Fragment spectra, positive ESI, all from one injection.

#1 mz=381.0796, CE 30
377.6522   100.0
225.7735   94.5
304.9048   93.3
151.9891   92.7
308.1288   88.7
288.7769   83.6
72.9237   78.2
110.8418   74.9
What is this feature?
Reads as inorganic or metal-containing ion. Estimated probability 0.65. Retention 277 s.

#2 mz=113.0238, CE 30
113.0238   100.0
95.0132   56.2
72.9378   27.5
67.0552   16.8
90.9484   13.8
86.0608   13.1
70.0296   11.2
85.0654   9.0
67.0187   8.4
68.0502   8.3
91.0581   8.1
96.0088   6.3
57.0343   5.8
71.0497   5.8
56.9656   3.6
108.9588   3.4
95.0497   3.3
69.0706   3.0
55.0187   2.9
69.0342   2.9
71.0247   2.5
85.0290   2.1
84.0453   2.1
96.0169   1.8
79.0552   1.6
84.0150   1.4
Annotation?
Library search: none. No confident formula. By mass alone: 95.0132 C5H3O2+, 69.0342 C4H5O+, 67.0187 C4H3O+, 57.0343 C3H5O+, 55.0187 C3H3O+. Retention 277 s.

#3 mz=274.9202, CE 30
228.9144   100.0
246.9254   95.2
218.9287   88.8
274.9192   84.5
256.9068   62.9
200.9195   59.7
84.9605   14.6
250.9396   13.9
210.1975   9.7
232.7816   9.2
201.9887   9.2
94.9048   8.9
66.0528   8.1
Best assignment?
Reads as inorganic or metal-containing ion. Estimated probability 0.80. Retention 277 s.

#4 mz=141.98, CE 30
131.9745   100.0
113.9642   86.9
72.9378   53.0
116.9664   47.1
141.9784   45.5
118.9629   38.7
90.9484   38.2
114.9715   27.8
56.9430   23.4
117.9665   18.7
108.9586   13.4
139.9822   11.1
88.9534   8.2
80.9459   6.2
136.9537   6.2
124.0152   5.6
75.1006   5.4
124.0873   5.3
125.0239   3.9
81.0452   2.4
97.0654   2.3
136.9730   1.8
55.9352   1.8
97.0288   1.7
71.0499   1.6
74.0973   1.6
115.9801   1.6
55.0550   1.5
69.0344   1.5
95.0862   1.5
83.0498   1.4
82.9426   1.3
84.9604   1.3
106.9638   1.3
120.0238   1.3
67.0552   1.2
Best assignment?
Reads as inorganic or metal-containing ion. Estimated probability 0.80. The spectrum may be mixed. Retention 277 s.

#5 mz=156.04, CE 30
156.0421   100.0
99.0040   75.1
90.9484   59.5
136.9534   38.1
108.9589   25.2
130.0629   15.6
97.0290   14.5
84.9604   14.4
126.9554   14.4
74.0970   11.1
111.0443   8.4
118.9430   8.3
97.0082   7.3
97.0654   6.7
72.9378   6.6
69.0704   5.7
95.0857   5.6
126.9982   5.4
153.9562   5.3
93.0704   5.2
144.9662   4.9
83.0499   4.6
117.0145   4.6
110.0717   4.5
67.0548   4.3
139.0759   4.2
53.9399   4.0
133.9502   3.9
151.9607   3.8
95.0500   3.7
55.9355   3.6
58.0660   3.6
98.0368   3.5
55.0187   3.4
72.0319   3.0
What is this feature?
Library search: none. No confident formula. Retention 278 s.

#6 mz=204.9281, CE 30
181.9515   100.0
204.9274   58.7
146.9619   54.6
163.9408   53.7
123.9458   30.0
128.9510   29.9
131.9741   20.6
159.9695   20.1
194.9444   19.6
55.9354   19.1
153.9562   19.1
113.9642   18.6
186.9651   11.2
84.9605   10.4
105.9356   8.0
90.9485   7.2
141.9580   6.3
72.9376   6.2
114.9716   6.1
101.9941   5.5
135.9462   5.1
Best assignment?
Reads as inorganic or metal-containing ion. Estimated probability 0.80. The spectrum may be mixed. Retention 280 s.

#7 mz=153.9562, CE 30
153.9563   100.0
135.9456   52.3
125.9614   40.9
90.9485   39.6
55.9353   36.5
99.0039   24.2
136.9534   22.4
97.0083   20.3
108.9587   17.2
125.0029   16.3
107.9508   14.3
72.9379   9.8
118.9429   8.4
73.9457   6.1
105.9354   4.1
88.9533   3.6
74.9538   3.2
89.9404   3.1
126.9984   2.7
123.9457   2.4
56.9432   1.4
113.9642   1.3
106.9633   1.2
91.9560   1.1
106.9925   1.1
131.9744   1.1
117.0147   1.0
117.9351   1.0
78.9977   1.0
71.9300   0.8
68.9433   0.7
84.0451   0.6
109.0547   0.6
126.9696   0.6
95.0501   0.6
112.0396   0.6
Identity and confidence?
Reads as inorganic or metal-containing ion. Estimated probability 0.80. Retention 280 s.

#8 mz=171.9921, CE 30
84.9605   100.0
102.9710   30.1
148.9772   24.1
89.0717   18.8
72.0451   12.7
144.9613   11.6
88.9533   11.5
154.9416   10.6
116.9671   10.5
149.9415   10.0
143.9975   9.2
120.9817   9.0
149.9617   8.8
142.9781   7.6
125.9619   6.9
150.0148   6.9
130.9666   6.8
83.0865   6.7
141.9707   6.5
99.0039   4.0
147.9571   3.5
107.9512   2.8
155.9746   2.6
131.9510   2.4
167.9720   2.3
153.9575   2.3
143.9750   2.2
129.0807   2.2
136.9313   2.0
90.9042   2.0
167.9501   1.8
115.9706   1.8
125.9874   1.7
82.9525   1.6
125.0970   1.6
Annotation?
Reads as inorganic or metal-containing ion. Estimated probability 0.80. Retention 281 s.

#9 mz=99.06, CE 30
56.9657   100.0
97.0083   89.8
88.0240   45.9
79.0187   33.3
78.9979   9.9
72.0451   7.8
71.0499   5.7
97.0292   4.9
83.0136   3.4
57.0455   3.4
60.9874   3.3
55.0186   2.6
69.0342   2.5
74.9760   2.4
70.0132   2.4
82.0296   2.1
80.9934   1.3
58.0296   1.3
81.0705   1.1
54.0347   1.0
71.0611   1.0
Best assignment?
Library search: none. No confident formula. Retention 281 s.

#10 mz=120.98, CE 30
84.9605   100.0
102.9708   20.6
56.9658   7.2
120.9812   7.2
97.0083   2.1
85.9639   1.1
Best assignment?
Reads as inorganic or metal-containing ion. Estimated probability 0.80. Retention 282 s.

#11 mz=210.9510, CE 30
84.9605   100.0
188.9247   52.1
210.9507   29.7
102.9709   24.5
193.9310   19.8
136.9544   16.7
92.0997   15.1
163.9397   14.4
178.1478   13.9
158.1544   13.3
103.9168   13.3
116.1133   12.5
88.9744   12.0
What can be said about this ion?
Reads as inorganic or metal-containing ion. Estimated probability 0.80. Retention 282 s.

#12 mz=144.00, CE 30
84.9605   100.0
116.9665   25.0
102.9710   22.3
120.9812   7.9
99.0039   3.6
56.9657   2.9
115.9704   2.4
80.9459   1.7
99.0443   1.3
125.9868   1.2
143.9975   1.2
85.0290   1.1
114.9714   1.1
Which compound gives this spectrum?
Reads as inorganic or metal-containing ion. Estimated probability 0.80. Retention 282 s.

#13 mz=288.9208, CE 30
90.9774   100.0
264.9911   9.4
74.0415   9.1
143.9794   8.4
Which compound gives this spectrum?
Reads as inorganic or metal-containing ion. Estimated probability 0.65. Retention 283 s.

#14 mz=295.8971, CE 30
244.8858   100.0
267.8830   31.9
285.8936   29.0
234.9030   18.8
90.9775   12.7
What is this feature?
Reads as inorganic or metal-containing ion. Estimated probability 0.80. The spectrum may be mixed. Retention 283 s.

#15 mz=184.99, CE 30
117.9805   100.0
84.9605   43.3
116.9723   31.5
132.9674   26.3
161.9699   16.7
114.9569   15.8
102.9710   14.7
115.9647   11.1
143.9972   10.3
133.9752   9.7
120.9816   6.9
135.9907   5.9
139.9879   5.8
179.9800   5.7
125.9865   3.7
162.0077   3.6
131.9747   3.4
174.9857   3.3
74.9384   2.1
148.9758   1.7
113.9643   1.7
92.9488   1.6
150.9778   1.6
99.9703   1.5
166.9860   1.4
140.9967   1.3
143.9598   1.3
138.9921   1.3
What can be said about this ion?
Reads as inorganic or metal-containing ion. Estimated probability 0.80. Retention 283 s.

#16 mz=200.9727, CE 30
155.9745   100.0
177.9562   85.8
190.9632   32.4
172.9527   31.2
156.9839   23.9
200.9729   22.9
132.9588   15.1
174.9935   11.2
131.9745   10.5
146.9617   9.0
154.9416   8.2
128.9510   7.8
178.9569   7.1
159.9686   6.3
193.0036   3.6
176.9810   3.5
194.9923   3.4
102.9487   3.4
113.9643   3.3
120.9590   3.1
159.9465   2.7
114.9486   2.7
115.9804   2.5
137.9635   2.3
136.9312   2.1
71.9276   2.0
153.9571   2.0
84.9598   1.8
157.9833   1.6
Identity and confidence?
Reads as inorganic or metal-containing ion. Estimated probability 0.80. Retention 284 s.

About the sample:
Organism: Zea mays
MS platform: Thermo Q Exactive Orbitrap
Material: Maize kernel
Treatment: control temperature (normal day / normal night)
Time: 16 days after pollination
Method: positive mode
Sample: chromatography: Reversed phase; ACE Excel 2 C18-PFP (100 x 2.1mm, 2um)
Study: 2014 Biotron Experiment Metabolites
Repository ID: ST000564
